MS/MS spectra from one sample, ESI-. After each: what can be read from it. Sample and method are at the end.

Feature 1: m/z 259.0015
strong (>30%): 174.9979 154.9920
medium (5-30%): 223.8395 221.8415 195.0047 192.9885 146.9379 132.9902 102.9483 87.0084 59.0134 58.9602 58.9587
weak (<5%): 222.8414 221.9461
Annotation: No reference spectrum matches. Formula: undetermined. It comes off at 6.0 min. Energy setting: 35.

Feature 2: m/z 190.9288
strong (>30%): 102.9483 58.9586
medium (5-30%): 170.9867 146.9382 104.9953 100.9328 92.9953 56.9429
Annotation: Likely inorganic or metal-containing ion. It comes off at 6.0 min. Energy setting: 35.

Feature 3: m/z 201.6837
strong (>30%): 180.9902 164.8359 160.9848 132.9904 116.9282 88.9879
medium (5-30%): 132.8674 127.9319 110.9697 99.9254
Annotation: Likely inorganic or metal-containing ion. The spectrum may be mixed. It comes off at 6.0 min. Energy setting: 35.

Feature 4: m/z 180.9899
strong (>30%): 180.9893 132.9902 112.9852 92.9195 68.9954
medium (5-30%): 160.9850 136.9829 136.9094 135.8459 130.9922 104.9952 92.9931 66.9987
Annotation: The ion is C4F7-. Another ion of the same compound would help confirm this. It comes off at 6.1 min. Energy setting: 35.

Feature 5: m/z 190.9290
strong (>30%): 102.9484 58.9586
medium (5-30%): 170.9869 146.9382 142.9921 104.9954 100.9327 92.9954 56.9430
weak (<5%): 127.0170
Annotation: Likely inorganic or metal-containing ion. It comes off at 6.1 min. Energy setting: 35.

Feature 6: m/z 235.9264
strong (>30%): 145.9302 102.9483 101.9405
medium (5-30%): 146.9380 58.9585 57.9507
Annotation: Likely inorganic or metal-containing ion. It comes off at 6.1 min. Energy setting: 35.

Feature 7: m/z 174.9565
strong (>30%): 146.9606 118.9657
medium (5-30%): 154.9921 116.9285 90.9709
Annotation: Probably not a sample metabolite as such: calcium adduct ion, CaC3H3O6-. It comes off at 6.1 min. Energy setting: 35.

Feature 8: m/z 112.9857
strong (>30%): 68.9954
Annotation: Likely Trifluoroacetic acid, O=C(O)C(F)(F)F (C2HF3O2, [M-H]-). This scan alone may not settle the call. It comes off at 6.0 min. Energy setting: 35.
Peak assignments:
  m/z 68.9954 CF3- (CO2 lost)
Ranked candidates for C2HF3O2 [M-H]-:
  Trifluoroacetic acid, O=C(O)C(F)(F)F: 0.77
  other: 0.23

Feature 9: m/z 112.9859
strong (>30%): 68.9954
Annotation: Likely Trifluoroacetic acid, O=C(O)C(F)(F)F (C2HF3O2, [M-H]-). This scan alone may not settle the call. It comes off at 6.1 min. Energy setting: 35.
Peak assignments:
  m/z 68.9954 CF3- (CO2 lost)
Ranked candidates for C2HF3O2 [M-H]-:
  Trifluoroacetic acid, O=C(O)C(F)(F)F: 0.77
  other: 0.23

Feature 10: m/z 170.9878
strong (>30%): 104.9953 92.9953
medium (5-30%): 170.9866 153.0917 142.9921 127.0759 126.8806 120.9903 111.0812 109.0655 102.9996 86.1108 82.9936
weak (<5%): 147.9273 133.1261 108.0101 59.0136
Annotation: Ion formula probably C5F5O-. It comes off at 6.1 min. Energy setting: 35.
Peak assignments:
  m/z 170.9866 C5F5O- (precursor)
  m/z 142.9921 C4F5- (CO lost)
  m/z 120.9903 C4F3O- (CF2 lost)
  m/z 104.9953 C4F3- (CF2O lost)
  m/z 92.9953 C3F3- (C2F2O lost)
  m/z 82.9936 C4FO- (CF4 lost)
Ranked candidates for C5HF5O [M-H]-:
  3,4,4,5,5-pentafluorocyclopent-2-en-1-one, O=C1C=C(F)C(F)(F)C1(F)F: 0.07
  2,3,4,5,6-pentafluoro-2H-pyran, FC1=C(F)C(F)=C(F)C(F)O1: 0.04
  O=C1C(F)=CC(F)(F)C1(F)F (in silico): 0.04
  other: 0.85

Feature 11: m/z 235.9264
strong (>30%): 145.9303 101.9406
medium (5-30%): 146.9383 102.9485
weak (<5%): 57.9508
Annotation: Likely inorganic or metal-containing ion. It comes off at 6.1 min. Energy setting: 35.

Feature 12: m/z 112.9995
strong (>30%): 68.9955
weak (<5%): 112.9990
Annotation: Ion formula probably C3HN2O3-. This scan alone may not settle the call. Some main peaks are unassigned, so the spectrum may be mixed. The spectrum may be mixed. It comes off at 6.1 min. Energy setting: 35.

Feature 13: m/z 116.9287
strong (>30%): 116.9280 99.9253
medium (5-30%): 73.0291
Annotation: Likely inorganic or metal-containing ion. This scan alone may not settle the call. It comes off at 6.0 min. Energy setting: 35.

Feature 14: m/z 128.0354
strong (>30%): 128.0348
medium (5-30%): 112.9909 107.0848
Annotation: The ion is C5H6NO3-. This scan alone may not settle the call. It comes off at 6.1 min. Energy setting: 35.

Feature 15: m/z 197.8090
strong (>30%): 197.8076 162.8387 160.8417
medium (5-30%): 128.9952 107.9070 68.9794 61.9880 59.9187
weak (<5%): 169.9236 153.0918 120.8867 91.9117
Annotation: Likely inorganic or metal-containing ion. This scan alone may not settle the call. It comes off at 6.0 min. Energy setting: 35.

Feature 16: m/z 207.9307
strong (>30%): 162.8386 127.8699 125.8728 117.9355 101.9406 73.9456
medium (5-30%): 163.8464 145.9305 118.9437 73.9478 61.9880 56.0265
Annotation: Likely inorganic or metal-containing ion. It comes off at 6.1 min. Energy setting: 35.

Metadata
Source: Homo sapiens
Acquired on: Thermo Orbitrap Fusion Lumos Tribrid
Study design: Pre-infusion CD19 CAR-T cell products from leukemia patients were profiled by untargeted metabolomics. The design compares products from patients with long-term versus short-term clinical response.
Material: pre-infusion CD19 CAR-T cells
Clinical group: leukemia
Method: reversed-phase negative mode
This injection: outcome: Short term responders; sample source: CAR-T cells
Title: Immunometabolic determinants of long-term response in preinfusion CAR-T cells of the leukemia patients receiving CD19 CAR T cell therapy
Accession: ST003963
